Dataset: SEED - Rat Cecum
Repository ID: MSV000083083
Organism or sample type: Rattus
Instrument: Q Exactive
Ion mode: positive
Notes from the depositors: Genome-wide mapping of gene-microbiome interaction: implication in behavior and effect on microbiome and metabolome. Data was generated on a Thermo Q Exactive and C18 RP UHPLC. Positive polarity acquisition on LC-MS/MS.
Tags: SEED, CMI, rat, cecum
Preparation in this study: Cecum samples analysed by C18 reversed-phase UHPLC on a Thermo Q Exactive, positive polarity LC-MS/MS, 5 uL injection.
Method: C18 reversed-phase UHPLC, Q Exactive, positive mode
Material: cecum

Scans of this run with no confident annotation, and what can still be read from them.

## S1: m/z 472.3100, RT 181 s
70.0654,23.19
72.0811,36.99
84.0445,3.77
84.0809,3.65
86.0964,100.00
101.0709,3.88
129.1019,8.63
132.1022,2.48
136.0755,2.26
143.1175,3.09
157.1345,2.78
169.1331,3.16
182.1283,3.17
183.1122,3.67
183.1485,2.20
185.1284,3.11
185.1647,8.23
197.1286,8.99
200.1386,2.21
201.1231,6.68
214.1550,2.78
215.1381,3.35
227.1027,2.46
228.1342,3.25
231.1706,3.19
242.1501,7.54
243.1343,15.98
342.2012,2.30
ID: Ion formula probably C22H42N5O6+. This scan alone may not settle the call.
Peaks:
m/z 70.0654 C4H8N+
m/z 72.0811 C4H10N+
m/z 86.0964 C5H12N+
m/z 129.1019 C6H13N2O+
m/z 185.1647 C10H21N2O+
m/z 197.1286 C10H17N2O2+
m/z 201.1231 C9H17N2O3+
m/z 242.1501 C11H20N3O3+
m/z 243.1343 C11H19N2O4+

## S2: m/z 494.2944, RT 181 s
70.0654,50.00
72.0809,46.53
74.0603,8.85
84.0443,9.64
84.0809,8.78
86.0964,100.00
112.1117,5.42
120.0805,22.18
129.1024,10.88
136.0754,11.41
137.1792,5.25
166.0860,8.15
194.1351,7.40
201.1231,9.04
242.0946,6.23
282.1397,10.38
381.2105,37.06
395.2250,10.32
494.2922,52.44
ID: C22H41N5NaO6+; most likely C22H41N5O6 as [M+Na]+. No structure assigned. This ion alone may not settle the call.
Peaks:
m/z 70.0654 C4H8N+
m/z 72.0809 C4H10N+
m/z 74.0603 C3H8NO+
m/z 84.0443 C4H6NO+
m/z 84.0809 C5H10N+
m/z 86.0964 C5H12N+
m/z 112.1117 C7H14N+
m/z 120.0805 C8H10N+
m/z 129.1024 C6H13N2O+
m/z 136.0754 C8H10NO+
m/z 166.0860 C9H12NO2+
m/z 201.1231 C9H17N2O3+
m/z 282.1397 C8H20N5O6+
m/z 381.2105 C16H30N4NaO5+ (C6H11NO lost)
m/z 395.2250 C17H32N4NaO5+ (C5H9NO lost)
m/z 494.2922 C22H41N5NaO6+ precursor

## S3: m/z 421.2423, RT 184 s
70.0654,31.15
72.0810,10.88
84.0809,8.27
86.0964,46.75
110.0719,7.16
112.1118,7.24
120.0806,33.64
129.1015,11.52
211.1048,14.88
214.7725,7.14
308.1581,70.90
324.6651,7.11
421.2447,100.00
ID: Small ions: 120.0806 C8H10N+, 112.1118 C7H14N+, 86.0964 C5H12N+, 84.0809 C5H10N+, 72.0810 C4H10N+, 70.0654 C4H8N+. Formula: undetermined. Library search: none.

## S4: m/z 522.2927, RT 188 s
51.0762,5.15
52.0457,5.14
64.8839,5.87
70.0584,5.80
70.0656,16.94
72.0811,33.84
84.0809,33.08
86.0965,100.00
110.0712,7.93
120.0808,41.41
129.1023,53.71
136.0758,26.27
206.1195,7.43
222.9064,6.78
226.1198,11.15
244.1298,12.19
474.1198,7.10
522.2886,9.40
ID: Ion formula probably C25H40N5O7+.
Peaks:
m/z 70.0656 C4H8N+
m/z 72.0811 C4H10N+
m/z 84.0809 C5H10N+
m/z 86.0965 C5H12N+
m/z 110.0712 C5H8N3+
m/z 120.0808 C8H10N+
m/z 129.1023 C6H13N2O+
m/z 136.0758 C8H10NO+
m/z 226.1198 C12H18O4+•
m/z 244.1298 C10H18N3O4+
m/z 522.2886 C25H40N5O7+ precursor

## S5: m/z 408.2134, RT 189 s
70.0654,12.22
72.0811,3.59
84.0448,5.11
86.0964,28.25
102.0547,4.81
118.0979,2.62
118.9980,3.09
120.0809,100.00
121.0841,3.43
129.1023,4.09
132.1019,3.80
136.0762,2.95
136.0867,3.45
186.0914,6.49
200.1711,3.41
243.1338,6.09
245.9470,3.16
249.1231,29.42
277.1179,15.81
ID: Tentatively Glu-Ile-Phe, CCC(C)C(NC(=O)C(N)CCC(=O)O)C(=O)NC(Cc1ccccc1)C(=O)O or a related isomer (C20H29N3O6, [M+H]+). Likely class: Polypeptides.
Peaks:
m/z 70.0654 C4H8N+
m/z 84.0448 C4H6NO+
m/z 86.0964 C5H12N+
m/z 102.0547 C4H8NO2+
m/z 120.0809 C8H10N+
m/z 129.1023 C6H13N2O+
m/z 186.0914 C12H12NO+
m/z 243.1338 C11H19N2O4+ (C9H11NO2 lost)
m/z 249.1231 C13H17N2O3+ (C7H13NO3 lost)
m/z 277.1179 C14H17N2O4+ (C6H13NO2 lost)
Ranked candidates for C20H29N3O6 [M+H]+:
Glu-Phe-Ile, CCC(C)C(NC(=O)C(Cc1ccccc1)NC(=O)C(N)CCC(=O)O)C(=O)O, p=0.10
Glu-Ile-Phe, CCC(C)C(NC(=O)C(N)CCC(=O)O)C(=O)NC(Cc1ccccc1)C(=O)O, p=0.07
other, p=0.83

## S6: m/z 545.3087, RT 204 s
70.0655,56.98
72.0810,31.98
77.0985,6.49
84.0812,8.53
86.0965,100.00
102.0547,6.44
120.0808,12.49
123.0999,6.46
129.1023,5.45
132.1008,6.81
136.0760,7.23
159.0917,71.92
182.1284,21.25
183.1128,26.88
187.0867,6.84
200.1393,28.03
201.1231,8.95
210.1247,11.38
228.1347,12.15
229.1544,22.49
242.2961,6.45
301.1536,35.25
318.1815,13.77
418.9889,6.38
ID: C27H41N6O6+; most likely C27H40N6O6 as [M+H]+. No structure assigned.
Peaks:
m/z 70.0655 C4H8N+
m/z 72.0810 C4H10N+
m/z 84.0812 C5H10N+
m/z 86.0965 C5H12N+
m/z 102.0547 C4H8NO2+
m/z 120.0808 C8H10N+
m/z 129.1023 C6H13N2O+
m/z 136.0760 C8H10NO+
m/z 159.0917 C10H11N2+
m/z 182.1284 C9H16N3O+
m/z 183.1128 C9H15N2O2+
m/z 187.0867 C11H11N2O+
m/z 200.1393 C9H18N3O2+
m/z 201.1231 C9H17N2O3+
m/z 210.1247 C12H18O3+•
m/z 228.1347 C10H18N3O3+
m/z 229.1544 C11H21N2O3+
m/z 301.1536 C17H21N2O3+
m/z 318.1815 C17H24N3O3+
Ranked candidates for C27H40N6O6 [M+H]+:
CC(C)CC(NC(=O)C(Cc1c[nH]c2ccccc12)NC(=O)C(NC(=O)C(N)CCC(N)=O)C(C)C)C(=O)O (in silico), p=0.11
CCC(C)C(NC(=O)C(Cc1c[nH]c2ccccc12)NC(=O)C(NC(=O)C(N)CCC(N)=O)C(C)C)C(=O)O (in silico), p=0.04
other, p=0.85

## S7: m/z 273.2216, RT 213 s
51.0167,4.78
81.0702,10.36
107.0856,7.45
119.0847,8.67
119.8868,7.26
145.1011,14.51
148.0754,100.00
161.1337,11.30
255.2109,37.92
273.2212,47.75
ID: The ion is C19H29O+.

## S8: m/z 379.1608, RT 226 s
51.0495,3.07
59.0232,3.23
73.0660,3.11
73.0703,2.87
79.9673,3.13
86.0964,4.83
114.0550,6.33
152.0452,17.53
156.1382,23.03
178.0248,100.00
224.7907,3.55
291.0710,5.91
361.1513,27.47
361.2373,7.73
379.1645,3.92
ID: Ion formula probably C17H23N4O6+.
Peaks:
m/z 86.0964 C5H12N+
m/z 114.0550 C5H8NO2+
m/z 152.0452 C6H6N3O2+
m/z 156.1382 C9H18NO+
m/z 178.0248 C7H4N3O3+
m/z 361.1513 C17H21N4O5+ (H2O lost)
m/z 379.1645 C17H23N4O6+ precursor
Ranked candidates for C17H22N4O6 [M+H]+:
4a,5-dihydroriboflavin, Cc1cc2c(cc1C)N(CC(O)C(O)C(O)CO)C1=NC(=O)NC(=O)C1N2, p=0.13
1,5-dihydroriboflavin, Cc1cc2c(cc1C)N(CC(O)C(O)C(O)CO)c1[nH]c(=O)[nH]c(=O)c1N2, p=0.07
other, p=0.80

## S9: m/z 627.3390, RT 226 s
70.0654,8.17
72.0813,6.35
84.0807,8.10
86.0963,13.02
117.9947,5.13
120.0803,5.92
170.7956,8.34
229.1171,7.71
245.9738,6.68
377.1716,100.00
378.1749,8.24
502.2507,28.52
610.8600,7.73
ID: Small ions: 120.0803 C8H10N+, 86.0963 C5H12N+, 84.0807 C5H10N+, 72.0813 C4H10N+, 70.0654 C4H8N+. Formula: undetermined. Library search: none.

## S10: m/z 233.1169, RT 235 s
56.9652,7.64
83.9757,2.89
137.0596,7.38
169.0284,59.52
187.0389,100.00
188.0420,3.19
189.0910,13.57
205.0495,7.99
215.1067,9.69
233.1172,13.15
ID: Likely calcium adduct ion: CaC8H21N2O3+.

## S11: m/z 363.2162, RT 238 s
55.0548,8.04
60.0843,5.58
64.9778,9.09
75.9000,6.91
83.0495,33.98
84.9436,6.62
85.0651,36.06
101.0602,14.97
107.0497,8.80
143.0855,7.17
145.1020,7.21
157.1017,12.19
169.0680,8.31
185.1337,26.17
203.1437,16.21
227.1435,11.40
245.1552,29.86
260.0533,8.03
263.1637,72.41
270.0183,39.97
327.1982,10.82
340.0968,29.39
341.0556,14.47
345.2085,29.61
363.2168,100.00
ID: Ion formula probably C21H31O5+. This ion alone may not settle the call.
Peaks:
m/z 55.0548 C4H7+
m/z 83.0495 C5H7O+
m/z 85.0651 C5H9O+
m/z 101.0602 C5H9O2+
m/z 107.0497 C7H7O+
m/z 143.0855 C11H11+
m/z 145.1020 C11H13+
m/z 157.1017 C12H13+
m/z 203.1437 C14H19O+ (C7H12O4 lost)
m/z 227.1435 C16H19O+ (C5H12O4 lost)
m/z 263.1637 C16H23O3+ (C5H8O2 lost)
m/z 363.2168 C21H31O5+ precursor

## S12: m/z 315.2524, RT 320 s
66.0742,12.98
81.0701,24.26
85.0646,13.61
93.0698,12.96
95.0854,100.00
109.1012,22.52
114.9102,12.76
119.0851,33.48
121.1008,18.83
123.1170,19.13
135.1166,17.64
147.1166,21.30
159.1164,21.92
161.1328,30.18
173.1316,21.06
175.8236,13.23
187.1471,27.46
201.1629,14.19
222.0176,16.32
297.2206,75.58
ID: C18H35O4+; most likely C18H34O4 as [M+H]+. No structure assigned.
Peaks:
m/z 81.0701 C6H9+
m/z 85.0646 C5H9O+
m/z 93.0698 C7H9+
m/z 95.0854 C7H11+
m/z 109.1012 C8H13+
m/z 119.0851 C9H11+ (C9H24O4 lost)
m/z 121.1008 C9H13+ (C9H22O4 lost)
m/z 123.1170 C9H15+ (C9H20O4 lost)
m/z 135.1166 C10H15+ (C8H20O4 lost)
m/z 147.1166 C11H15+ (C7H20O4 lost)
m/z 159.1164 C12H15+ (C6H20O4 lost)
m/z 161.1328 C12H17+ (C6H18O4 lost)
m/z 173.1316 C13H17+ (C5H18O4 lost)
m/z 201.1629 C15H21+ (C3H14O4 lost)

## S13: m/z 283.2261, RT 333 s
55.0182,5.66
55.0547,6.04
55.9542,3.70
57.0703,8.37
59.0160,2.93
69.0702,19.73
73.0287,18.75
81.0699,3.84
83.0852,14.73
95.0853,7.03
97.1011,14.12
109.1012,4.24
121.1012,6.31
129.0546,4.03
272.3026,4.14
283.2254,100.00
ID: Tentatively the lipid MG 14:1 (C17H32O4, [M+H-H2O]+).
Peaks:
m/z 55.0182 C3H3O+
m/z 55.0547 C4H7+
m/z 57.0703 C4H9+
m/z 69.0702 C5H9+
m/z 73.0287 C3H5O2+
m/z 81.0699 C6H9+
m/z 83.0852 C6H11+
m/z 95.0853 C7H11+ (C10H20O3 lost)
m/z 97.1011 C7H13+ (C10H18O3 lost)
m/z 109.1012 C8H13+ (C9H18O3 lost)
m/z 121.1012 C9H13+ (C8H18O3 lost)
m/z 129.0546 C6H9O3+ (C11H22 lost)
m/z 283.2254 C17H31O3+ precursor

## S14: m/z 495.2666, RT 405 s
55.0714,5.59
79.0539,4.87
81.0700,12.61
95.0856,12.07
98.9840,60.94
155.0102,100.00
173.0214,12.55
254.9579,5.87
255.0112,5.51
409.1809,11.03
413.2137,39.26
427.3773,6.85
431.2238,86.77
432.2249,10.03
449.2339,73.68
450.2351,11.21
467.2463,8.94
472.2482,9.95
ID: Small ions: 95.0856 C7H11+, 81.0700 C6H9+. Formula: undetermined. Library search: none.
